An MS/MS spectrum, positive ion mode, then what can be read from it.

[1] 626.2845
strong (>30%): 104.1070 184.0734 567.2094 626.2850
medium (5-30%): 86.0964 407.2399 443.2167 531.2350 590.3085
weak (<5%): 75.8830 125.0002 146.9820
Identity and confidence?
Precursor loses HCl to 590.3085. By mass alone: 104.1070 C5H14NO+, 86.0964 C5H12N+. Elutes at 770 s.

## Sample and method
Organism: Homo sapiens
Run details: method: LC-MS/MS positive, data-dependent MS2 setting IE1; material: serum (reference material SRM 909c)
Dataset: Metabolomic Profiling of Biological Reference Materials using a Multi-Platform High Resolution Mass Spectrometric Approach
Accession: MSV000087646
